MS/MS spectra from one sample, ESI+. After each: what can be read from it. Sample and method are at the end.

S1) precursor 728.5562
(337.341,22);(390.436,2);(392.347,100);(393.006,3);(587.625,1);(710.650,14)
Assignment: The ion is C41H79NO7P+. A better scan would help confirm this. Elutes at 1328 s.

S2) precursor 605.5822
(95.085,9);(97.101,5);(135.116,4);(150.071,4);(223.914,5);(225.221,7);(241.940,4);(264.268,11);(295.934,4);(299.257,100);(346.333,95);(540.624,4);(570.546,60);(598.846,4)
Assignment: Precursor loses H2O + NH3 to 570.546. By mass alone: 97.101 C7H13+, 95.085 C7H11+. Elutes at 1364 s.

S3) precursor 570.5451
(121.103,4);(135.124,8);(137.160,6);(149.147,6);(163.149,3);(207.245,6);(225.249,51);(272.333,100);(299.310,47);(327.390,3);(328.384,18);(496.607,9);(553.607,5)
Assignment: Ion formula probably C35H72NO4+. A better scan would help confirm this. Elutes at 1365 s.

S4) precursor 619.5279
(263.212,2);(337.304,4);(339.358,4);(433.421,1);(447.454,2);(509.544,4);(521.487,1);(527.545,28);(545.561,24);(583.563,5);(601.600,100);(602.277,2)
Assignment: Likely inorganic or metal-containing ion. Elutes at 1354 s.

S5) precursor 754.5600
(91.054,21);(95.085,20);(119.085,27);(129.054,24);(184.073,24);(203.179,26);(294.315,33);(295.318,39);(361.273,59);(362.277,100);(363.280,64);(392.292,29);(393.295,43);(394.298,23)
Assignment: By mass alone: 129.054 C6H9O3+, 119.085 C9H11+, 95.085 C7H11+, 91.054 C7H7+. Possible markers: 91.054 (benzyl or tropylium). Elutes at 1315 s.

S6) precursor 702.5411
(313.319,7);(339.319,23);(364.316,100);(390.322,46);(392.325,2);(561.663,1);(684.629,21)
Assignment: Ion formula probably C39H77NO7P+. A better scan would help confirm this. Elutes at 1310 s.

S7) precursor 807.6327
(146.982,11) (C2H5NaO4P+);(584.576,3);(602.587,2);(624.568,100);(625.572,10);(748.561,38) (C42H80NNaO6P+ loss of C3H9N);(749.566,4);(807.634,4) (C45H89N2NaO6P+ precursor)
Assignment: A weak lead: SM 40:2;O2, C45H89N2O6P, [M+Na]+. Elutes at 1338 s.

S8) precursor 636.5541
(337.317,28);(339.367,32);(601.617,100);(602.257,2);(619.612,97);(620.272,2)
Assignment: Ion formula probably C39H74NO5+. A better scan would help confirm this. Much of the strong signal is not assigned to this ion. Elutes at 1351 s.

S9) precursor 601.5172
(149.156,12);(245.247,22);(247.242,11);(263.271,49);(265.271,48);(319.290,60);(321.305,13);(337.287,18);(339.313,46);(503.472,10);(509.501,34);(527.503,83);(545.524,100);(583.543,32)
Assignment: Ion formula probably C39H69O4+. A better scan would help confirm this. Elutes at 1352 s.

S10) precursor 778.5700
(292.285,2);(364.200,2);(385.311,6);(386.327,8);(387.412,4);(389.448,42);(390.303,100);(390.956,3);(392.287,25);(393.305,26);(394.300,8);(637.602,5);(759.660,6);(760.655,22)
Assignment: The ion is C45H81NO7P+. A better scan would help confirm this. Elutes at 1300 s.

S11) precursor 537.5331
(254.248,4);(271.274,2);(281.295,28) (C18H37N2+);(282.279,100) (C18H36NO+);(299.305,50) (C18H39N2O+);(309.326,1);(310.310,4);(327.337,2);(537.535,2) (C34H69N2O2+ precursor)
Assignment: [M+H]+ of C34H68N2O2; a weak lead is N-[2-(hexadecanoylamino)ethyl]hexadecanamide, CCCCCCCCCCCCCCCC(=O)NCCNC(=O)CCCCCCCCCCCCCCC or something close to it. Class: Fatty Acyls. Elutes at 1289 s.
Structure candidates for C34H68N2O2 [M+H]+, most likely first: 0.57 N-[2-(hexadecanoylamino)ethyl]hexadecanamide, CCCCCCCCCCCCCCCC(=O)NCCNC(=O)CCCCCCCCCCCCCCC | 0.04 CCCCCCCCCCCCCCCCCC(=O)NCCNC(=O)CCCCCCCCCCCCC (in silico) | 0.39 none of these

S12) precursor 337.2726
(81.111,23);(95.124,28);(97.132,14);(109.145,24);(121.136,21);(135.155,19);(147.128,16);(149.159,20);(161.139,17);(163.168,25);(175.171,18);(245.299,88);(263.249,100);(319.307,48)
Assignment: Ion formula probably C21H37O3+. A better scan would help confirm this. Much of the strong signal is not assigned to this ion. Elutes at 1352 s.

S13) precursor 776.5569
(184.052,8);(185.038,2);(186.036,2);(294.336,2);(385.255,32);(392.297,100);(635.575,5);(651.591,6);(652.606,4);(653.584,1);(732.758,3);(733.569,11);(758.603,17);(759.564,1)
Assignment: Ion formula probably C45H79NO7P+. A better scan would help confirm this. Elutes at 1303 s.

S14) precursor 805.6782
(104.107,1);(125.000,3);(184.073,100) (C5H15NO4P+);(185.077,1);(572.575,1);(598.591,2)
Assignment: Ion formula probably C45H94N2O7P+. Elutes at 1362 s.

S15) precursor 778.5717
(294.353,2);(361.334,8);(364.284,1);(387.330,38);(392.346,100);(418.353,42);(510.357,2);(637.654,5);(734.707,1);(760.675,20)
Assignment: The ion is C45H81NO7P+. A better scan would help confirm this. Elutes at 1319 s.

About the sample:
Source: Homo sapiens
Acquired on: LTQ Velos ETD
Clinical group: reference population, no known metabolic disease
Method: LC-MS/MS lipidomics positive mode
Material: blood plasma
Study: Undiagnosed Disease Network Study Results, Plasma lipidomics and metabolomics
